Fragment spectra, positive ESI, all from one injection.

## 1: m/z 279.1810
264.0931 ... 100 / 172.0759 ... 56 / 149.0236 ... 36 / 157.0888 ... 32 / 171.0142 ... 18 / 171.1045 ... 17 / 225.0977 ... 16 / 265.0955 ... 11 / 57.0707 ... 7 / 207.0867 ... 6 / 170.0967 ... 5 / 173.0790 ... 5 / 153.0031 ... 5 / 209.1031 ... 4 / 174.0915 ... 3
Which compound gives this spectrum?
By mass alone: 57.0707 C4H9+. No confident formula. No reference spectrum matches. Observed at 2116 s.

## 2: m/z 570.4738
311.2948 ... 100 <C20H39O2+> / 215.1281 ... 94 <C11H19O4+> / 227.2014 ... 18 <C14H27O2+> / 312.2975 ... 14 / 89.0604 ... 9 / 57.0707 ... 5 <C4H9+> / 216.1314 ... 5
Annotation?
Best ion formula, uncertain: C33H64NO6+. This spectrum alone may not be enough to confirm it. Observed at 2116 s.

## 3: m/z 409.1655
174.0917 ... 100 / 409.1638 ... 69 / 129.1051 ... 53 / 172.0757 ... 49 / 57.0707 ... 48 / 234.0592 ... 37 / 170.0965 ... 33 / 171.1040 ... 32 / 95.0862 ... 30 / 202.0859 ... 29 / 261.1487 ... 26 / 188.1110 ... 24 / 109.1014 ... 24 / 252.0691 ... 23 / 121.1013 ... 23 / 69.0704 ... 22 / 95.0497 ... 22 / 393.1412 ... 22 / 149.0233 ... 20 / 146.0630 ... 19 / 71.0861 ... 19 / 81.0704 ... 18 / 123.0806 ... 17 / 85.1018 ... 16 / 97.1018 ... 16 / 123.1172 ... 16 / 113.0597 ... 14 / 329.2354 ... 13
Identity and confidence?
By mass alone: 123.1172 C9H15+, 121.1013 C9H13+, 109.1014 C8H13+, 97.1018 C7H13+, 95.0862 C7H11+, 95.0497 C6H7O+, 85.1018 C6H13+, 81.0704 C6H9+, 71.0861 C5H11+, 69.0704 C5H9+, 57.0707 C4H9+. No confident formula. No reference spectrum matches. Observed at 2116 s.

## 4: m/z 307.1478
171.1382 ... 100 <C10H19O2+> / 307.1479 ... 48 <C16H23N2O2S+ (precursor)> / 57.0707 ... 46 <C4H9+> / 172.0760 ... 40 <C11H10NO+> / 172.1414 ... 15 / 174.0916 ... 9 / 292.1241 ... 9 / 172.1163 ... 8 <C9H18NS+> / 116.0533 ... 8 <C5H10NS+> / 157.0891 ... 7 / 84.0814 ... 6 <C5H10N+> / 95.0862 ... 5 <C7H11+> / 171.1066 ... 5 / 99.1175 ... 5 <C7H15+> / 123.1171 ... 5 <C9H15+> / 173.0796 ... 4 / 109.1015 ... 4 <C8H13+> / 149.0237 ... 4 / 69.0707 ... 4 <C5H9+> / 234.0582 ... 4 / 203.0941 ... 4 / 118.0491 ... 4 / 170.0965 ... 3 / 83.0862 ... 3 / 89.0602 ... 3 / 300.1012 ... 3 / 174.1101 ... 3
What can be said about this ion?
Best ion formula, uncertain: C16H23N2O2S+. This spectrum alone may not be enough to confirm it. Observed at 2117 s.

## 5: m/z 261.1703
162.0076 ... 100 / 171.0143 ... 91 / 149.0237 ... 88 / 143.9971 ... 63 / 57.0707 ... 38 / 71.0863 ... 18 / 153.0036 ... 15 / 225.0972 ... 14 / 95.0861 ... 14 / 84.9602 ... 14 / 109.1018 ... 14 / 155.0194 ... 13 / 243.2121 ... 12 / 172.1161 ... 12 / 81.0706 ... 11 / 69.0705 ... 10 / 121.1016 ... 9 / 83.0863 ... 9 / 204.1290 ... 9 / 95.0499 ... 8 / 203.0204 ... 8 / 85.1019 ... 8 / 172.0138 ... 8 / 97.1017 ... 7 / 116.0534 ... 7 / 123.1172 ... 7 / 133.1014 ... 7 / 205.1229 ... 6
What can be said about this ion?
By mass alone: 123.1172 C9H15+, 109.1018 C8H13+, 97.1017 C7H13+, 95.0861 C7H11+, 85.1019 C6H13+, 83.0863 C6H11+, 81.0706 C6H9+, 71.0863 C5H11+, 69.0705 C5H9+, 57.0707 C4H9+. No confident formula. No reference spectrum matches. Observed at 2117 s.

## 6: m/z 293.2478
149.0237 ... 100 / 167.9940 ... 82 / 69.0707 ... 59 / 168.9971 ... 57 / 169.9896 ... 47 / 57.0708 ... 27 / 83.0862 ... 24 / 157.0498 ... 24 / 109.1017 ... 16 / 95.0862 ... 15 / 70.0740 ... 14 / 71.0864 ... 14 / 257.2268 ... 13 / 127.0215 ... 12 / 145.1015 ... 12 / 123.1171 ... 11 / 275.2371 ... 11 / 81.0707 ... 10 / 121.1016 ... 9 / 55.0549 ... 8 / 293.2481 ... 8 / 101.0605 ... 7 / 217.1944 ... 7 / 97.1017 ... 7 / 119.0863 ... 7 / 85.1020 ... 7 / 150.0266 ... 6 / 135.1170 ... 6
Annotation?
Ion formula C19H33O2+; adduct and structure open. Much of the strong signal is not assigned to this ion. Observed at 2117 s.

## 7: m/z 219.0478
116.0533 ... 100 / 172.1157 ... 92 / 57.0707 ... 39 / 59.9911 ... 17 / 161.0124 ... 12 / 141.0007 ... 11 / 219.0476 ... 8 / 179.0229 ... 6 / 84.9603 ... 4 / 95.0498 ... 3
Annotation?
Best ion formula, uncertain: C12H11O2S+. This ion alone may not settle the call. Much of the strong signal is not assigned to this ion. Observed at 2117 s.

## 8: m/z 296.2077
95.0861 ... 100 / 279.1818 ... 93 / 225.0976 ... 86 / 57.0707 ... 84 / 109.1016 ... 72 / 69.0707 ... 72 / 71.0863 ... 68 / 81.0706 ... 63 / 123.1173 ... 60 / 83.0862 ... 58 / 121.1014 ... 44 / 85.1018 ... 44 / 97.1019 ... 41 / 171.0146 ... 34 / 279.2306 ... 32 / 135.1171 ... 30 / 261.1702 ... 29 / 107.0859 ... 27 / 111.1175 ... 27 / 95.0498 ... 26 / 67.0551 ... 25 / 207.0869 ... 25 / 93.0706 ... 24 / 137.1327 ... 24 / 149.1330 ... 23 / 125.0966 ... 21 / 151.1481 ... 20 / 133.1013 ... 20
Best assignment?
Mass differences fit NH3 to 279.1818. By mass alone: 95.0861 C7H11+, 95.0498 C6H7O+, 93.0706 C7H9+, 85.1018 C6H13+, 83.0862 C6H11+, 81.0706 C6H9+, 71.0863 C5H11+, 69.0707 C5H9+, 67.0551 C5H7+, 57.0707 C4H9+. No confident formula. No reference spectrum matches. Observed at 2118 s.

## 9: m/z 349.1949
349.1952 ... 100 <C19H29N2O2S+ (precursor)> / 172.0760 ... 78 <C11H10NO+> / 114.1282 ... 31 <C7H16N+> / 174.0917 ... 27 / 157.0890 ... 24 <C11H11N+•> / 171.1046 ... 18 / 170.0968 ... 15 / 70.0659 ... 10 <C4H8N+> / 234.0587 ... 9 <C12H12NO2S+> / 173.0794 ... 7 / 202.0867 ... 6 <C12H12NO2+> / 57.0707 ... 6 <C4H9+> / 149.0238 ... 5 / 303.1165 ... 4 / 186.0915 ... 4 <C12H12NO+> / 146.0968 ... 4 <C10H12N+> / 128.1438 ... 3 <C8H18N+> / 160.0760 ... 3 / 252.0700 ... 3 / 131.0496 ... 3 / 175.0948 ... 3 / 88.0223 ... 3 / 119.0858 ... 3 / 85.1019 ... 2
Annotation?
Ion C19H29N2O2S+, likely [M+H]+ of C19H28N2O2S; structure open. Observed at 2118 s.
Candidates for C19H28N2O2S [M+H]+, with the chance of each: 0.14 CCCCN(CCC)S(=O)(=O)c1cccc2c(N(C)C)cccc12 (in silico); 0.06 5-(dimethylamino)-N-hexyl-N-methylnaphthalene-1-sulfonamide, CCCCCCN(C)S(=O)(=O)c1cccc2c(N(C)C)cccc12; 0.04 CCCCCCCNS(=O)(=O)c1cccc2c(N(C)C)cccc12 (in silico); 0.76 something else

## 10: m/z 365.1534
172.0760 ... 100 <C11H10NO+> / 174.0917 ... 79 / 365.1535 ... 73 <C18H25N2O4S+ (precursor)> / 57.0707 ... 33 <C4H9+> / 86.0971 ... 32 <C5H12N+> / 166.9861 ... 26 / 319.1477 ... 25 / 172.9431 ... 25 / 170.0966 ... 24 / 234.0586 ... 21 <C12H12NO2S+> / 71.0863 ... 20 <C5H11+> / 350.1307 ... 19 <C17H22N2O4S+•> / 202.0867 ... 18 <C12H12NO2+> / 149.0235 ... 17 <C8H5O3+> / 157.0890 ... 16 <C11H11N+•> / 109.1017 ... 14 <C8H13+> / 171.1047 ... 14 / 95.0861 ... 13 <C7H11+> / 190.9538 ... 13 / 186.0919 ... 12 <C12H12NO+> / 197.9504 ... 12 / 252.0693 ... 12 <C12H14NO3S+> / 85.1020 ... 12 <C6H13+> / 173.0801 ... 11 / 89.0604 ... 10 / 146.0966 ... 10 <C10H12N+> / 123.1169 ... 9 <C9H15+> / 69.0707 ... 8 <C5H9+>
What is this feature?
[M+H]+ of C18H24N2O4S; a weak lead is CC(C)CC(NS(=O)(=O)c1cccc2c(N(C)C)cccc12)C(=O)O or something close to it. Observed at 2119 s.
Candidates for C18H24N2O4S [M+H]+, with the chance of each: 0.05 CC(C)CC(NS(=O)(=O)c1cccc2c(N(C)C)cccc12)C(=O)O; 0.05 CCC(C)C(NS(=O)(=O)c1cccc2c(N(C)C)cccc12)C(=O)O; 0.90 something else

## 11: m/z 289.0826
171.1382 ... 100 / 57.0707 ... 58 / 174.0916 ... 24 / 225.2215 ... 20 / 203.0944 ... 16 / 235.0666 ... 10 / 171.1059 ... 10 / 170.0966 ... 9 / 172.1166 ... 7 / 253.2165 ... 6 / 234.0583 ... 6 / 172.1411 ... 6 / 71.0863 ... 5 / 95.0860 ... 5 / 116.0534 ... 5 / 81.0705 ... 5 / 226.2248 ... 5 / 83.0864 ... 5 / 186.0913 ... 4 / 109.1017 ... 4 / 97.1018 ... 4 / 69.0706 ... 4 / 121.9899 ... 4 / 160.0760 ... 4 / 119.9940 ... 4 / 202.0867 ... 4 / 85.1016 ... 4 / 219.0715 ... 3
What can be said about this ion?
By mass alone: 71.0863 C5H11+, 57.0707 C4H9+. No confident formula. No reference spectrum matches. Observed at 2119 s.

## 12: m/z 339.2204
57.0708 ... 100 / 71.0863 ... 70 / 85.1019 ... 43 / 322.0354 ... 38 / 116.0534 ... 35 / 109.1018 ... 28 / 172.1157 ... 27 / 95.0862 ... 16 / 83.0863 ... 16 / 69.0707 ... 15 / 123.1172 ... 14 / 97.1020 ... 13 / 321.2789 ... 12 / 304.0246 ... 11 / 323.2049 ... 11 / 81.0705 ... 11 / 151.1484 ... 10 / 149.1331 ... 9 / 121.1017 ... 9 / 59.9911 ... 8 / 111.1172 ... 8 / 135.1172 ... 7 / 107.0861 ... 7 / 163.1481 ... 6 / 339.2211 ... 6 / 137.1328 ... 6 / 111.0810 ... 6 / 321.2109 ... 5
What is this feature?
By mass alone: 151.1484 C11H19+, 149.1331 C11H17+, 137.1328 C10H17+, 135.1172 C10H15+, 123.1172 C9H15+, 121.1017 C9H13+, 111.1172 C8H15+, 111.0810 C7H11O+, 109.1018 C8H13+, 107.0861 C8H11+, 97.1020 C7H13+, 95.0862 C7H11+, 85.1019 C6H13+, 83.0863 C6H11+, 81.0705 C6H9+, 71.0863 C5H11+, 69.0707 C5H9+, 57.0708 C4H9+. Tentative formulas, best first: C17H31N4OS+ (86% of fragment height); C16H35O5S+ (67% of fragment height). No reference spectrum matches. Observed at 2119 s.

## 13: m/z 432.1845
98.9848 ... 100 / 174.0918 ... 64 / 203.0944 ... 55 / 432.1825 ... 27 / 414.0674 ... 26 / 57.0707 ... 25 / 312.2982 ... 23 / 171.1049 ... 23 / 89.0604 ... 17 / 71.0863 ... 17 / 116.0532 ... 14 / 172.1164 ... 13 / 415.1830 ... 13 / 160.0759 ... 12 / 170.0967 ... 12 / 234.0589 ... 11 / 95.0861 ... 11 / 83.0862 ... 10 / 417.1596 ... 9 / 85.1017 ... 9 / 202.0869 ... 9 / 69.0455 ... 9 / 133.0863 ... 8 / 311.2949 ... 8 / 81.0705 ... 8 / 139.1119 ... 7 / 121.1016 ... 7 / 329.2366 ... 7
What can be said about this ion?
By mass alone: 121.1016 C9H13+, 95.0861 C7H11+, 89.0604 C4H9O2+, 85.1017 C6H13+, 83.0862 C6H11+, 81.0705 C6H9+, 71.0863 C5H11+, 69.0455 C3H5N2+, 57.0707 C4H9+. Commonly read as 89.0604 (polyethylene glycol unit), though other structures fit. No confident formula. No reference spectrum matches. Observed at 2119 s.

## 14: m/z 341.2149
57.0708 ... 100 <C4H9+> / 71.0864 ... 70 <C5H11+> / 160.0759 ... 61 / 91.0548 ... 50 <C7H7+> / 185.0272 ... 46 <C8H9O3S+> / 85.1018 ... 41 <C6H13+> / 174.0916 ... 34 / 90.0953 ... 33 / 99.0082 ... 33 <C4H3O3+> / 156.0814 ... 28 / 172.0763 ... 28 / 171.0113 ... 23 <C7H7O3S+> / 69.0706 ... 22 <C5H9+> / 109.1018 ... 22 <C8H13+> / 188.0712 ... 22 / 147.0446 ... 21 <C9H7O2+> / 95.0863 ... 21 <C7H11+> / 117.0189 ... 20 / 83.0862 ... 17 <C6H11+> / 132.0812 ... 17 / 234.0589 ... 16 / 170.0963 ... 16 / 123.1176 ... 16 <C9H15+> / 323.1487 ... 16 / 323.0192 ... 15 / 199.0427 ... 14 <C9H11O3S+> / 105.0703 ... 14 <C8H9+> / 131.0497 ... 14 <C9H7O+>
Annotation?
Best ion formula, uncertain: C19H33O3S+. Observed at 2120 s.

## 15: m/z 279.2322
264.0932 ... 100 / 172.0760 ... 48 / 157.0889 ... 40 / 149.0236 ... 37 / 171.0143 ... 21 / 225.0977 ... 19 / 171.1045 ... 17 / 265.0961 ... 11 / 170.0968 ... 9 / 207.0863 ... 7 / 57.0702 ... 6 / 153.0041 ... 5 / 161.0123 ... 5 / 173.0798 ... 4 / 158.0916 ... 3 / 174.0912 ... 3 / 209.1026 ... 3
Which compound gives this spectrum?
By mass alone: 57.0702 C4H9+. No confident formula. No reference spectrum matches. Observed at 2120 s.

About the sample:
Source given for the study: environmental samples
Material: fracking fluid
Method: amino acid targeted analysis
Study: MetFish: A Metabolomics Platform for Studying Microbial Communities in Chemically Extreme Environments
